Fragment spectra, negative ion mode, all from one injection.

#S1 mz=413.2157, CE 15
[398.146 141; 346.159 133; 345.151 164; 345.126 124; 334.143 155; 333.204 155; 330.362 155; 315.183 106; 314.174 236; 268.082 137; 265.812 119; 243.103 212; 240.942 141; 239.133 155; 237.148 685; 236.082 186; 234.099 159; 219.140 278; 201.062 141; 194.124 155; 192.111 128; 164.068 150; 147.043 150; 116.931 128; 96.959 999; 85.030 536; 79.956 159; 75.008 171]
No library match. No confident formula. Retention 364 s.

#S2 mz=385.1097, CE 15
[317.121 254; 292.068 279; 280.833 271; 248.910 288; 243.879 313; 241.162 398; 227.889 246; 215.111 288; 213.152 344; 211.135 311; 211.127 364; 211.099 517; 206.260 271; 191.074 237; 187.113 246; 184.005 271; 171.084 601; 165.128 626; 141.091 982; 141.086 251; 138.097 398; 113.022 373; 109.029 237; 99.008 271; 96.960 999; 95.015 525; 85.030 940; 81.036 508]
Best ion formula, uncertain: C15H22NaO10-. Another ion of the same compound would help confirm this. Retention 367 s.

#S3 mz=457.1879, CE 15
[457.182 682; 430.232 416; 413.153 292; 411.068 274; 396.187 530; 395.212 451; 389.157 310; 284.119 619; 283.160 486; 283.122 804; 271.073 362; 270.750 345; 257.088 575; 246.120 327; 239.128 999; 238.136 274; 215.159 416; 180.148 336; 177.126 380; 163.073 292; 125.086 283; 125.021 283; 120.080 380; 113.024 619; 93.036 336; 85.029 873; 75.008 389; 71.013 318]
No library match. No confident formula. Retention 381 s.

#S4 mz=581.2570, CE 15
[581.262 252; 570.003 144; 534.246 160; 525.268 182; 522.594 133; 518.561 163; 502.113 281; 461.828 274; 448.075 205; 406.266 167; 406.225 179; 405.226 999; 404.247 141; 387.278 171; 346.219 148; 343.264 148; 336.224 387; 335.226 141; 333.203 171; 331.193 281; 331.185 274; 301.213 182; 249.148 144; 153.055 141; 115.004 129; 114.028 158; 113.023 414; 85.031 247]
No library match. No confident formula. Losses from the precursor: C6H8O6 to 405.226. Retention 385 s.

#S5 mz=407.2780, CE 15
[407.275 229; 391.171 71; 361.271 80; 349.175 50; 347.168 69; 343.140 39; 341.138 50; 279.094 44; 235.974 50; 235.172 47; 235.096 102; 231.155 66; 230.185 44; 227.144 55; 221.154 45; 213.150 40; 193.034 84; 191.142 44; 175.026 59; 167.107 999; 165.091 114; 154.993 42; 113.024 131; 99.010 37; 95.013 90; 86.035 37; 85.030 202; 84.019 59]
Best ion formula, uncertain: C24H39O5-. Estimated probability 0.60. Retention 395 s.
Assigned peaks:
235.172: C15H23O2-
235.096: C13H15O4-
221.154: C14H21O2-
167.107: C10H15O2-
165.091: C10H13O2-
113.024: C5H5O3-
95.013: C5H3O2-
85.030: C4H5O2-

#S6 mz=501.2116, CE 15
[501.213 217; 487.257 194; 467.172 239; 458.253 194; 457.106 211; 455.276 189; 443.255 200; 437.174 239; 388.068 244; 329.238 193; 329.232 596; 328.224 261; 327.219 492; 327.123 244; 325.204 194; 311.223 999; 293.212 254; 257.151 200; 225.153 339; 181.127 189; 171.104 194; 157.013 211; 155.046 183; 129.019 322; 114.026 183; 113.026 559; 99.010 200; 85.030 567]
Best ion formula, uncertain: C25H34NaO9-. Another ion of the same compound would help confirm this. Retention 400 s.

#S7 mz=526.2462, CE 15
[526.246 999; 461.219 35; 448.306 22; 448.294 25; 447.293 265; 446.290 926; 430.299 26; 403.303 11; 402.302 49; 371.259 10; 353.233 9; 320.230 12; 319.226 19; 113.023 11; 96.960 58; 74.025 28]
Best ion formula, uncertain: C26H40NO8S-. Estimated probability 0.54. Retention 406 s.
Assigned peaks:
526.246: C26H40NO8S- (precursor)
446.290: C26H40NO5- (SO3 lost)
402.302: C25H40NO3-
96.960: HO4S-

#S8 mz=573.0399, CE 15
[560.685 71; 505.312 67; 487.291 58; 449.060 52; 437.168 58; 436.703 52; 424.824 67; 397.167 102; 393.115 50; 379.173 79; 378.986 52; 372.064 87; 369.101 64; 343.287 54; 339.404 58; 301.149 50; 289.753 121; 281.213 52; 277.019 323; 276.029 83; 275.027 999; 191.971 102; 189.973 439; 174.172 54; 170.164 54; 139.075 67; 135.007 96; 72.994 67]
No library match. No confident formula. Retention 421 s.

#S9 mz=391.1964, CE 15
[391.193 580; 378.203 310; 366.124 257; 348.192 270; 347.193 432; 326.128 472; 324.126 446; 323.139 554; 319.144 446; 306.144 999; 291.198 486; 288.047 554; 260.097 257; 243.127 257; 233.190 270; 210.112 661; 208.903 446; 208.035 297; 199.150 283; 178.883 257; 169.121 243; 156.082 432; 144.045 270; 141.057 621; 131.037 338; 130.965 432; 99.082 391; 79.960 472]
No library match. No confident formula. Losses from the precursor: HNCO to 348.192. Retention 425 s.

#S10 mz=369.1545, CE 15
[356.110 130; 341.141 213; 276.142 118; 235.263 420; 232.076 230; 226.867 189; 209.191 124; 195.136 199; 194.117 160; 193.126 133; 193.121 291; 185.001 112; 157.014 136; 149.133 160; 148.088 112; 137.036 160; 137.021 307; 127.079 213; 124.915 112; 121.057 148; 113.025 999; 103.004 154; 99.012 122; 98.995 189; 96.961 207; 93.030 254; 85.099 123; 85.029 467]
Best ion formula, uncertain: C18H25O8-. Much of the strong signal is not assigned to this ion. Retention 432 s.

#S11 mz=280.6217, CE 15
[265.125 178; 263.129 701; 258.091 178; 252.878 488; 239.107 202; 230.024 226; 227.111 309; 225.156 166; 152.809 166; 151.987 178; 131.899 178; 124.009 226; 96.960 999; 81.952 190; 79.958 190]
Reads as multiply charged ion. Another ion of the same compound would help confirm this. Estimated probability 0.90. Retention 433 s.

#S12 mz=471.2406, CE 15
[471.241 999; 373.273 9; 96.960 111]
Likely formula C24H40O7S ([M-H]-, ion C24H39O7S-). This scan alone may not settle the call. Estimated probability 0.92. Retention 435 s.
Assigned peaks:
471.241: C24H39O7S- (precursor)
373.273: C24H37O3- (H2O4S lost)
96.960: HO4S-
Candidates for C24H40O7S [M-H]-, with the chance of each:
4% Ursodeoxycholic acid 3-sulfate, CC(CCC(=O)O)C1CCC2C3C(O)CC4CC(OS(=O)(=O)O)CCC4(C)C3CCC12C
4% 3-Ketopetromyzonol sulfate, CC(CCCOS(=O)(=O)O)C1CCC2C3C(O)CC4CC(=O)CCC4(C)C3CC(O)C12C
4% deoxycholic acid 12-sulfate, CC(CCC(=O)O)C1CCC2C3CCC4CC(O)CCC4(C)C3CC(OS(=O)(=O)O)C12C
3% Chenodeoxycholic acid sulfate, CC(CCC(=O)O)C1CCC2C3C(OS(=O)(=O)O)CC4CC(O)CCC4(C)C3CCC12C
85% none of these

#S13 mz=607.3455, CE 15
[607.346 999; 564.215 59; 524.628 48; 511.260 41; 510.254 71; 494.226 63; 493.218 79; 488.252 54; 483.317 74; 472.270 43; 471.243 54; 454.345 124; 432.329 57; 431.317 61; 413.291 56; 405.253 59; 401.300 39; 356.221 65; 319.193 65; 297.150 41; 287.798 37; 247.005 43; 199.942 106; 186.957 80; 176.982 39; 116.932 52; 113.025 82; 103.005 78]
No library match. No confident formula. Losses from the precursor: C6H8O6 to 431.317. Retention 438 s.

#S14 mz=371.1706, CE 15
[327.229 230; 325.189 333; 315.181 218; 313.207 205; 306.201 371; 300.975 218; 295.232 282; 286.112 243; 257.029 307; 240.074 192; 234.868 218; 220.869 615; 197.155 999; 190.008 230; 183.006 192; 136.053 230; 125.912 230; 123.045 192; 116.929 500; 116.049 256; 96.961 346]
Best ion formula, uncertain: C19H29O5S-. What was isolated is the M+2 isotope of that ion. Retention 453 s.

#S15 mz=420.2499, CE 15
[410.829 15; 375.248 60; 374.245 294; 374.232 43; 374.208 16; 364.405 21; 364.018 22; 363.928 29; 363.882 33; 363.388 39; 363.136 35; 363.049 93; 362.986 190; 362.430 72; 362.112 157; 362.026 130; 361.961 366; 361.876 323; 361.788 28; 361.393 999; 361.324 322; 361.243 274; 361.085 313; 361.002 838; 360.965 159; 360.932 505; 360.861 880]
Best ion formula, uncertain: C22H34N3O5-. This scan alone may not settle the call. Much of the strong signal is not assigned to this ion. Retention 469 s.

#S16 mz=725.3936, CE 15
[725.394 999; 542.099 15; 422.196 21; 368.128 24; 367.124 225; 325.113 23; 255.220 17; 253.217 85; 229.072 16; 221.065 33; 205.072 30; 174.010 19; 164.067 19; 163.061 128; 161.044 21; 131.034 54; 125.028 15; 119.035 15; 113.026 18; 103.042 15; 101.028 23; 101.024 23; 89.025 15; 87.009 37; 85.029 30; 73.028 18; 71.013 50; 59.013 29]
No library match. No confident formula. Retention 471 s.

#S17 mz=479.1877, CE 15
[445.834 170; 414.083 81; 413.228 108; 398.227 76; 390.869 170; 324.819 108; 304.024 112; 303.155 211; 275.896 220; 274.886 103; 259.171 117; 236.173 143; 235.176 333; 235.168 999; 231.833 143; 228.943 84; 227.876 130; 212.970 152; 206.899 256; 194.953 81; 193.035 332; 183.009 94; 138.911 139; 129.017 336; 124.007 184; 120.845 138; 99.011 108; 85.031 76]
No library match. No confident formula. Losses from the precursor: C6H8O6 to 303.155. Retention 480 s.

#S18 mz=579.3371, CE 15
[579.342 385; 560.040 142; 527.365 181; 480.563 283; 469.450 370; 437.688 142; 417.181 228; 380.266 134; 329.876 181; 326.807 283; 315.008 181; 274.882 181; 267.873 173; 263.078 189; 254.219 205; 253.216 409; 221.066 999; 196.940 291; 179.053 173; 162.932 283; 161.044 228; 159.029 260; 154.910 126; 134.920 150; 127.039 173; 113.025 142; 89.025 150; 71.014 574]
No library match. No confident formula. Retention 493 s.

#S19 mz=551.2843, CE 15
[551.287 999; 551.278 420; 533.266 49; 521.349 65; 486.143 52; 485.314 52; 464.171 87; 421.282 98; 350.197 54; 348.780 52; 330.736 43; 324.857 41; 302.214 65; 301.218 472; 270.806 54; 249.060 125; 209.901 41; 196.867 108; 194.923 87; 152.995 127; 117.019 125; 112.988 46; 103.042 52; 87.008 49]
Best ion formula, uncertain: C27H42F3O8-. Another ion of the same compound would help confirm this. Estimated probability 0.80. Retention 500 s.
Assigned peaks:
551.287: C27H42F3O8- (precursor)
551.278: C27H42F3O8- (precursor)
421.282: C21H41O8-
117.019: C4H5O4-
112.988: C4HO4-
87.008: C3H3O3-

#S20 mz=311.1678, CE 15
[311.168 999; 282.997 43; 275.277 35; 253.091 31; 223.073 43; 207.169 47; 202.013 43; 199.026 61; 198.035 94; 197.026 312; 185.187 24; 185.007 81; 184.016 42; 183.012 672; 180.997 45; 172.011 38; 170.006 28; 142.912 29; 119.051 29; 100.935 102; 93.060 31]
Likely formula C17H28O3S ([M-H]-, ion C17H27O3S-). This scan alone may not settle the call. Estimated probability 0.91. Retention 706 s.
Assigned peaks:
311.168: C17H27O3S- (precursor)
253.091: C13H17O3S- (C4H10 lost)
183.012: C8H7O3S-
119.051: C8H7O-
Candidates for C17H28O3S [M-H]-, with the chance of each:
41% 4-undecylbenzenesulfonic acid, CCCCCCCCCCCc1ccc(S(=O)(=O)O)cc1
4% 4-undecan-3-ylbenzenesulfonic acid, CCCCCCCCC(CC)c1ccc(S(=O)(=O)O)cc1
3% C11-LAS, CCCCCCC(CCCC)c1ccc(S(=O)(=O)O)cc1
52% none of these

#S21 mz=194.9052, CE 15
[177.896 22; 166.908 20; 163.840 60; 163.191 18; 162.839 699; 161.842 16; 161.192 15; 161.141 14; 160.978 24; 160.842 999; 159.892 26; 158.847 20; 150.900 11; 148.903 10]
Reads as inorganic or metal-containing ion. Estimated probability 0.80. Retention 815 s.

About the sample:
Instrument: Waters SYNAPT G2-S
